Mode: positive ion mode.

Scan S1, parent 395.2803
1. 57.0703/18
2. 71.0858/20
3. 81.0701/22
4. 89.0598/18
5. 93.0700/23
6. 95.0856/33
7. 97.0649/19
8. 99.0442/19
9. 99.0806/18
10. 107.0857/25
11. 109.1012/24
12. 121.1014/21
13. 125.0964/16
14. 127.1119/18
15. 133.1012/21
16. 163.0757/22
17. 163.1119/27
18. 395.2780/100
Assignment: Tentative composition C23H39O5+. Retention time: 4.0 min.
Peaks: 395.2780 = C23H39O5+ precursor; 163.1119 = C11H15O+; 163.0757 = C10H11O2+; 133.1012 = C10H13+; 127.1119 = C8H15O+; 125.0964 = C8H13O+; 121.1014 = C9H13+; 109.1012 = C8H13+; 107.0857 = C8H11+; 99.0806 = C6H11O+; 99.0442 = C5H7O2+; 97.0649 = C6H9O+; 95.0856 = C7H11+; 93.0700 = C7H9+; 81.0701 = C6H9+; 71.0858 = C5H11+; 57.0703 = C4H9+

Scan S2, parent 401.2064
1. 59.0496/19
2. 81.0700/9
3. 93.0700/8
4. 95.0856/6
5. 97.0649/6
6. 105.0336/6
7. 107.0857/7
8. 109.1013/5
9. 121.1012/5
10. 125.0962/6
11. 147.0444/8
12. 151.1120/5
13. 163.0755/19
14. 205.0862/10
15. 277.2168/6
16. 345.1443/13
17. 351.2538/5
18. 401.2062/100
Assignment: Tentative composition C22H29N2O5+. Another ion of the same compound would help confirm this. Retention time: 4.0 min.
Peaks: 401.2062 = C22H29N2O5+ precursor; 345.1443 = C18H21N2O5+; 205.0862 = C12H13O3+; 163.0755 = C10H11O2+; 151.1120 = C10H15O+; 147.0444 = C9H7O2+; 125.0962 = C8H13O+; 121.1012 = C9H13+; 109.1013 = C8H13+; 107.0857 = C8H11+; 105.0336 = C7H5O+; 97.0649 = C6H9O+; 95.0856 = C7H11+; 93.0700 = C7H9+; 81.0700 = C6H9+; 59.0496 = C3H7O+

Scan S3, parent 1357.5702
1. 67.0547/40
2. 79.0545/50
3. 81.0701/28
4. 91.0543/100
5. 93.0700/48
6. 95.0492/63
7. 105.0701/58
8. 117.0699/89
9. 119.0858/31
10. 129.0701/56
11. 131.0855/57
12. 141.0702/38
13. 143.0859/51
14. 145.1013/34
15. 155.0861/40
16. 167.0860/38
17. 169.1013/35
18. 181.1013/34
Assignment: By mass alone: 169.1013 C13H13+, 155.0861 C12H11+, 145.1013 C11H13+, 143.0859 C11H11+, 141.0702 C11H9+, 131.0855 C10H11+, 129.0701 C10H9+, 119.0858 C9H11+, 117.0699 C9H9+, 105.0701 C8H9+, 93.0700 C7H9+, 91.0543 C7H7+, 81.0701 C6H9+, 79.0545 C6H7+, 67.0547 C5H7+. Often a marker: 91.0543 (benzyl or tropylium); isomers are possible. Formula: undetermined. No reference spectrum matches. Retention time: 4.0 min.

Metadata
Organism: Homo sapiens
Instrument: Q Exactive
Run details: method: C18 reverse phase, positive ESI, Q Exactive; extract: ethanol-water (9:1); time: day 5; material: oral cavity swab
